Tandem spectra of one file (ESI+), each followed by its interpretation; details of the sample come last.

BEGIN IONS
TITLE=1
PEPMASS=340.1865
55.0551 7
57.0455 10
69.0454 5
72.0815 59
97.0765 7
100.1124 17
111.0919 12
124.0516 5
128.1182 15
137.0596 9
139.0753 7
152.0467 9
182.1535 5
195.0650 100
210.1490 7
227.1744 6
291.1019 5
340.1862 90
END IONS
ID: Likely formula C16H25N3O5 ([M+H]+, ion C16H26N3O5+). (p = 0.84). Collision energy 27.5.
Peaks: 340.1862 C16H26N3O5+ precursor; 210.1490 C12H20NO2+; 195.0650 C10H11O4+; 182.1535 C11H20NO+; 139.0753 C8H11O2+; 137.0596 C8H9O2+; 128.1182 C6H14N3+; 124.0516 C5H6N3O+; 111.0919 C6H11N2+; 100.1124 C6H14N+; 97.0765 C5H9N2+; 72.0815 C4H10N+; 69.0454 C3H5N2+; 57.0455 C2H5N2+; 55.0551 C4H7+
Ranked candidates for C16H25N3O5 [M+H]+: 0.29 CN=C(N)NCCCCOC(=O)c1cc(OC)c(OC)c(OC)c1; 0.09 N-(6-hydrazinyl-6-oxohexyl)-3,4,5-trimethoxybenzamide, COc1cc(C(=O)NCCCCCC(=O)NN)cc(OC)c1OC; 0.62 other

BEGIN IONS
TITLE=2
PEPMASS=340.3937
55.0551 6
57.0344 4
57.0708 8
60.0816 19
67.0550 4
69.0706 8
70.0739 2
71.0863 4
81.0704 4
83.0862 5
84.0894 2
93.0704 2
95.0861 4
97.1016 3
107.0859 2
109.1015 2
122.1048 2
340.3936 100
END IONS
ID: By mass alone: 109.1015 C8H13+, 107.0859 C8H11+, 97.1016 C7H13+, 95.0861 C7H11+, 93.0704 C7H9+, 83.0862 C6H11+, 81.0704 C6H9+. Collision energy 27.5.

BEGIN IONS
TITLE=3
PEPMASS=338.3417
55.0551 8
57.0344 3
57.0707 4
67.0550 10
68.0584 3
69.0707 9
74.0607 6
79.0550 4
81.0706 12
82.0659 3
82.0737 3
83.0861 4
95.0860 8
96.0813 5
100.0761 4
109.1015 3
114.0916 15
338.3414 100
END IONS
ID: Likely formula C22H43NO ([M+H]+, ion C22H44NO+). (p = 0.85). Collision energy 27.5.
Peaks: 338.3414 C22H44NO+ precursor; 114.0916 C6H12NO+; 109.1015 C8H13+; 100.0761 C5H10NO+; 96.0813 C6H10N+; 95.0860 C7H11+; 83.0861 C6H11+; 82.0659 C5H8N+; 81.0706 C6H9+; 79.0550 C6H7+; 74.0607 C3H8NO+; 69.0707 C5H9+; 67.0550 C5H7+; 57.0707 C4H9+; 57.0344 C3H5O+; 55.0551 C4H7+

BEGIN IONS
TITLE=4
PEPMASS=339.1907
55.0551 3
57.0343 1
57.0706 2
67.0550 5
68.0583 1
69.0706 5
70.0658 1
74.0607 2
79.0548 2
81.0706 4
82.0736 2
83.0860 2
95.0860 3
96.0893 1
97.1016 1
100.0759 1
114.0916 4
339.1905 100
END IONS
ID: By mass alone: 114.0916 C6H12NO+, 100.0759 C5H10NO+, 97.1016 C7H13+, 95.0860 C7H11+, 83.0860 C6H11+, 81.0706 C6H9+, 79.0548 C6H7+, 74.0607 C3H8NO+, 70.0658 C4H8N+. Collision energy 27.5.

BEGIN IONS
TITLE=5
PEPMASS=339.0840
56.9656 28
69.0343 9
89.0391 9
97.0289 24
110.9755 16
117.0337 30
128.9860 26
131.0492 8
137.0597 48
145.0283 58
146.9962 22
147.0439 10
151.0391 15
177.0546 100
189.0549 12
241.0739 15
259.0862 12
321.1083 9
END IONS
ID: By mass alone: 97.0289 C5H5O2+, 89.0391 C7H5+. Collision energy 27.5.

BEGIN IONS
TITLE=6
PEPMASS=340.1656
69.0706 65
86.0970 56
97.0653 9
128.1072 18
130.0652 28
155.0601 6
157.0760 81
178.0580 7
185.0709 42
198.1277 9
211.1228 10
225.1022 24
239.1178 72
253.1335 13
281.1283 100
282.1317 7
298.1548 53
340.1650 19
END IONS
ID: Best ion formula, uncertain: C19H22N3O3+. (p = 0.58). Collision energy 27.5.
Peaks: 340.1650 C19H22N3O3+ precursor; 298.1548 C17H20N3O2+ (loss of C2H2O); 281.1283 C17H17N2O2+ (loss of C2H5NO); 253.1335 C16H17N2O+ (loss of C3H5NO2); 239.1178 C15H15N2O+; 225.1022 C14H13N2O+; 211.1228 C14H15N2+; 198.1277 C14H16N+; 185.0709 C11H9N2O+; 157.0760 C10H9N2+; 155.0601 C10H7N2+; 130.0652 C9H8N+; 128.1072 C7H14NO+; 97.0653 C6H9O+; 86.0970 C5H12N+; 69.0706 C5H9+

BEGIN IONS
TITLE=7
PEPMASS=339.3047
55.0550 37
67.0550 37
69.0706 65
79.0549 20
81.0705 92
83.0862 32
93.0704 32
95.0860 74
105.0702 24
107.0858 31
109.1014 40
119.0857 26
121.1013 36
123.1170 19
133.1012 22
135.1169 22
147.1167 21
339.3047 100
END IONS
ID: Best ion formula, uncertain: C25H39+. (p = 0.58). Collision energy 27.5.
Peaks: 339.3047 C25H39+ precursor; 147.1167 C11H15+; 135.1169 C10H15+; 133.1012 C10H13+; 123.1170 C9H15+; 121.1013 C9H13+; 119.0857 C9H11+; 109.1014 C8H13+; 107.0858 C8H11+; 105.0702 C8H9+; 95.0860 C7H11+; 93.0704 C7H9+; 83.0862 C6H11+; 81.0705 C6H9+; 79.0549 C6H7+; 69.0706 C5H9+; 67.0550 C5H7+; 55.0550 C4H7+
Ranked candidates for C25H42O2 [M+H-2H2O]+: 0.11 CC(=CCCC(C)C1CCC2(C)CC3(O)C(C)CCC3C(C)=CCC12)CO; 0.04 CC(=CCCC(C)C1(O)CCC(C)=CCC=C(C)CCC=C(C)CC1)CO; 0.85 other

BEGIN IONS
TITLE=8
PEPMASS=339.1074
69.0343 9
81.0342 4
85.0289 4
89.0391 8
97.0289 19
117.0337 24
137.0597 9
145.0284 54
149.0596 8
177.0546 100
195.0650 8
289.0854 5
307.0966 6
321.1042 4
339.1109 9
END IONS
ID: [M+H-H2O]+ of C16H20O9; a weak lead is HY-N2723, COc1cc(C=CC(=O)OCC2OC(O)C(O)C(O)C2O)ccc1O or something close to it. Class: Cinnamic acids and derivatives. (p = 0.50). Collision energy 27.5.
Peaks: 339.1109 C16H19O8+ precursor; 195.0650 C10H11O4+; 177.0546 C10H9O3+; 149.0596 C9H9O2+; 145.0284 C9H5O2+; 137.0597 C8H9O2+; 117.0337 C8H5O+; 97.0289 C5H5O2+; 89.0391 C7H5+; 85.0289 C4H5O2+; 81.0342 C5H5O+; 69.0343 C4H5O+
Ranked candidates for C16H20O9 [M+H-H2O]+: 0.19 HY-N2723, COc1cc(C=CC(=O)OCC2OC(O)C(O)C(O)C2O)ccc1O; 0.14 Feruloyl Hexoside, COc1cc(C=CC(=O)OC2OC(CO)C(O)C(O)C2O)ccc1O; 0.67 other

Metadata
Study organism: Leonurus japonicus
Acquired on: Q Exactive
Study: Reference metabolome of Leonurus japonicus, several tissues, redundant spectra removed
